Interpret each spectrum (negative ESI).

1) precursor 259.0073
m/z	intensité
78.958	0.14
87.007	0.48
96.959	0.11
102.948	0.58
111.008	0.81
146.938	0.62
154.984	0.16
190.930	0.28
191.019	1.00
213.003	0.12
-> Composition C7H8NaO9-; not identified further. Another ion of the same compound would help confirm this. Eluted at 2.3 min. CE 40.

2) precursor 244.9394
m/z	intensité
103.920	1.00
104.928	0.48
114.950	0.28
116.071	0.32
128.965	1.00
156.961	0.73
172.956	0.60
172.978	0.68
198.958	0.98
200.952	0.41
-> Likely inorganic or metal-containing ion. Confidence 0.80. The spectrum may be mixed. Eluted at 2.3 min. CE 40.

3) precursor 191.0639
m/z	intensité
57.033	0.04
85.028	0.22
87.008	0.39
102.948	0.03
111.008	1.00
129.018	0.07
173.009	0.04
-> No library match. No confident formula. The spectrum may be mixed. Eluted at 2.3 min. CE 40.

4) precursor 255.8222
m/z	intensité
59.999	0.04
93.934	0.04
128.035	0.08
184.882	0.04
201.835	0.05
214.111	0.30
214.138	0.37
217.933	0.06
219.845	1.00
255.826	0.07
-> Likely inorganic or metal-containing ion. A better scan would help confirm this. Confidence 0.78. Eluted at 2.3 min. CE 40.

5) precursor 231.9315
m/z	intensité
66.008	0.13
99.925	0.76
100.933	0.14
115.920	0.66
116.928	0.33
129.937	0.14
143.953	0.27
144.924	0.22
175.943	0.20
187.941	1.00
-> Likely inorganic or metal-containing ion. Confidence 0.80. Eluted at 2.2 min. CE 40.

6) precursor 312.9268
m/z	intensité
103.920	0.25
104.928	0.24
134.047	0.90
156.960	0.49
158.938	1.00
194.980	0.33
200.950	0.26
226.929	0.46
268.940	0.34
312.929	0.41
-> Likely inorganic or metal-containing ion. Confidence 0.65. The spectrum may be mixed. Eluted at 2.3 min. CE 40.

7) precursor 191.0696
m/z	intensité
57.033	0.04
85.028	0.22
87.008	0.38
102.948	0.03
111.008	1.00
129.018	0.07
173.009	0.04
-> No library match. No confident formula. The spectrum may be mixed. Eluted at 2.3 min. CE 40.

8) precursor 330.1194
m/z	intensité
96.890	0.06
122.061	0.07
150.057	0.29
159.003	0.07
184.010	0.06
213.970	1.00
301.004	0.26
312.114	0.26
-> Composition C14H20NO8-; not identified further. A better scan would help confirm this. Some main peaks are unassigned, so the spectrum may be mixed. Eluted at 2.3 min. CE 40.

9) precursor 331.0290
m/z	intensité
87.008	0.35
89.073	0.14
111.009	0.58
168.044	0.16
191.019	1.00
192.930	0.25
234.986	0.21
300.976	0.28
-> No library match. No confident formula. Eluted at 2.3 min. CE 40.

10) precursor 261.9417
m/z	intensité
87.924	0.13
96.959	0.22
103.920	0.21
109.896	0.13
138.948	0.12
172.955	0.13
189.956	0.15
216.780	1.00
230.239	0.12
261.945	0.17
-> Likely inorganic or metal-containing ion. Confidence 0.65. Eluted at 2.3 min. CE 40.

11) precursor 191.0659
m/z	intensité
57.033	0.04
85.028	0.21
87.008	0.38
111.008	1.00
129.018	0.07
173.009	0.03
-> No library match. No confident formula. The spectrum may be mixed. Eluted at 2.3 min. CE 40.

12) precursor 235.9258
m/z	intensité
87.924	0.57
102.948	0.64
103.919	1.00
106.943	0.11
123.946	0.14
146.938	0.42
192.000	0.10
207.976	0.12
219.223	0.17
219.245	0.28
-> Likely inorganic or metal-containing ion. Confidence 0.80. Eluted at 2.3 min. CE 40.

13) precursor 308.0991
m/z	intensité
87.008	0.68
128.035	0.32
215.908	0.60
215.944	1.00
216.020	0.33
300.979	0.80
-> Ion formula probably C11H18NO9-. A better scan would help confirm this. Some main peaks are unassigned, so the spectrum may be mixed. Eluted at 2.3 min. CE 40.

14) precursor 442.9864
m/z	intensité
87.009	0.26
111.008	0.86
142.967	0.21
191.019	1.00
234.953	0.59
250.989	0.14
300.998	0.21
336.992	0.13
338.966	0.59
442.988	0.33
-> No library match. Candidate ion formulas, none certain: C15H11N2O10S2- (91% of fragment height). The spectrum may be mixed. Eluted at 2.3 min. CE 40.

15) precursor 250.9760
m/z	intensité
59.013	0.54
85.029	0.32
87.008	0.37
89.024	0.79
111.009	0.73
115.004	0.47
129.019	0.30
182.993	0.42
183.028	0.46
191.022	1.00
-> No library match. No confident formula. The spectrum may be mixed. Eluted at 2.3 min. CE 40.

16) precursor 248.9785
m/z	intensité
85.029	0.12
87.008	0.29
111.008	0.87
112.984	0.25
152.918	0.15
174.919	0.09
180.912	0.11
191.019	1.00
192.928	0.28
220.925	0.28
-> Likely inorganic or metal-containing ion. A better scan would help confirm this. Confidence 0.78. Eluted at 2.3 min. CE 40.

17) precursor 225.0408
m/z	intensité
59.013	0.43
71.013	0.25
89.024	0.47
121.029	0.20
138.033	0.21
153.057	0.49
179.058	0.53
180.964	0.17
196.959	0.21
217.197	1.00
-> Composition C10H9O6-; not identified further. The spectrum may be mixed. Eluted at 2.3 min. CE 40.

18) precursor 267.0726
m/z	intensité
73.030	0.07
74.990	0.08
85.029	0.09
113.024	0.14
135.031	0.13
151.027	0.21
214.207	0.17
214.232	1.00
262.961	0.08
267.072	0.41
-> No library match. No confident formula. Eluted at 2.3 min. CE 40.

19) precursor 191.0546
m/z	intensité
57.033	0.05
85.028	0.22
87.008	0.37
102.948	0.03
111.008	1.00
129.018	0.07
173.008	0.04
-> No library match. No confident formula. The spectrum may be mixed. Eluted at 2.3 min. CE 40.

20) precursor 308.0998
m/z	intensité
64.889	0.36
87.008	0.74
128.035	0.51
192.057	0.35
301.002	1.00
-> Ion formula probably C12H14N5O5-. Some main peaks are unassigned, so the spectrum may be mixed. Eluted at 2.2 min. CE 40.

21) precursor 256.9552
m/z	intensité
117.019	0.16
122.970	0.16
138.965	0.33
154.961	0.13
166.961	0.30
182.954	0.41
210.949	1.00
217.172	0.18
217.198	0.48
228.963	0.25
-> Likely inorganic or metal-containing ion. Confidence 0.80. Eluted at 2.3 min. CE 40.

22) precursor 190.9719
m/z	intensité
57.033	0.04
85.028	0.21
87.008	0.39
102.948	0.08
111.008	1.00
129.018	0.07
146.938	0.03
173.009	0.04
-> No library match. No confident formula. The spectrum may be mixed. Eluted at 2.3 min. CE 40.

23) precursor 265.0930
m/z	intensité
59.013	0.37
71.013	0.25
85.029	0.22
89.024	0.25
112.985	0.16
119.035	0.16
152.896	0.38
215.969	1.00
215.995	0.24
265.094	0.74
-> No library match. No confident formula. Precursor loses C6H10O4 to 119.035, C6H12O6 to 85.029. Eluted at 2.3 min. CE 40.

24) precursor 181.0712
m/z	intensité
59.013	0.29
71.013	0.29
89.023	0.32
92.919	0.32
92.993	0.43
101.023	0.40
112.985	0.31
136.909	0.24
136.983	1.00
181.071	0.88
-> Composition C6H13O6-; not identified further. The spectrum may be mixed. Eluted at 2.3 min. CE 40.

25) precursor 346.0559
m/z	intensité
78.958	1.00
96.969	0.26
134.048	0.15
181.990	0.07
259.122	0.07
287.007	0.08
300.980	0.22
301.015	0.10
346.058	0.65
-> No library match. No confident formula. Eluted at 2.3 min. CE 40.

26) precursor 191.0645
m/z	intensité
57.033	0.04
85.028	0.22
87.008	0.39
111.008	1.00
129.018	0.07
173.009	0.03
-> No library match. No confident formula. The spectrum may be mixed. Eluted at 2.3 min. CE 40.

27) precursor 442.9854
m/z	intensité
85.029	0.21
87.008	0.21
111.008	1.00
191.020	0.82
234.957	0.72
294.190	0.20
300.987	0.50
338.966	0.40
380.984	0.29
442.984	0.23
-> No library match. Candidate ion formulas, none certain: C15H11N2O10S2- (88% of fragment height). The spectrum may be mixed. Eluted at 2.3 min. CE 40.

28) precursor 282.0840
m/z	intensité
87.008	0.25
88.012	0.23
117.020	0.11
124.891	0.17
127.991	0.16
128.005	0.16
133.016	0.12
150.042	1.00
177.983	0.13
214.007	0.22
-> Tentatively Guanosine, Nc1nc2c(ncn2C2OC(CO)C(O)C2O)c(=O)[nH]1 or a related isomer (C10H13N5O5, [M-H]-). Class: Purine nucleosides. Confidence 0.50. The spectrum may be mixed. Eluted at 2.3 min. CE 40.
Peaks:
  87.008 C3H3O3-
  150.042 C5H4N5O-

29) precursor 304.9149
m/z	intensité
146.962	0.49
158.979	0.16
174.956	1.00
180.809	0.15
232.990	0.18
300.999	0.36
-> Likely inorganic or metal-containing ion. A better scan would help confirm this. Confidence 0.78. Eluted at 2.3 min. CE 40.

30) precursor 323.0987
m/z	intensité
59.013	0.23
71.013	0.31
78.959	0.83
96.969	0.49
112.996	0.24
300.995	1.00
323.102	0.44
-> Ion formula probably C12H19O10-. A better scan would help confirm this. Some main peaks are unassigned, so the spectrum may be mixed. Eluted at 2.3 min. CE 40.

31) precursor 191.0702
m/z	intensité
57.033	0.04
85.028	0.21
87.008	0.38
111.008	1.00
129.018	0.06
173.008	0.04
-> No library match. No confident formula. The spectrum may be mixed. Eluted at 2.3 min. CE 40.

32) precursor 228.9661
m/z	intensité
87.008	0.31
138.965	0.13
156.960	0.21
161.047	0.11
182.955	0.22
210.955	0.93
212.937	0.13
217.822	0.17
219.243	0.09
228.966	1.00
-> Likely inorganic or metal-containing ion. Confidence 0.80. The spectrum may be mixed. Eluted at 2.3 min. CE 40.

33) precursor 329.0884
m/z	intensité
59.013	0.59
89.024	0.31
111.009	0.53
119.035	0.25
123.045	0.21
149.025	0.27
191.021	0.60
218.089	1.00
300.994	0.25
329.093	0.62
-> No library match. No confident formula. Precursor loses C6H12O6 to 149.025. Eluted at 2.2 min. CE 40.

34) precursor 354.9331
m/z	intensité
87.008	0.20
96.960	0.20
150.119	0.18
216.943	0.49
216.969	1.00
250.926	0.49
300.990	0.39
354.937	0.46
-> Likely inorganic or metal-containing ion. Confidence 0.65. Eluted at 2.3 min. CE 40.

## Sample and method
Organism or sample type: Triticum aestivum
Instrument: Thermo Q Exactive HF-X Orbitrap
Strain: Zhengmai 7698
Method: negative polarity, C18
Extract: 80% methanol
Material: grain
Sample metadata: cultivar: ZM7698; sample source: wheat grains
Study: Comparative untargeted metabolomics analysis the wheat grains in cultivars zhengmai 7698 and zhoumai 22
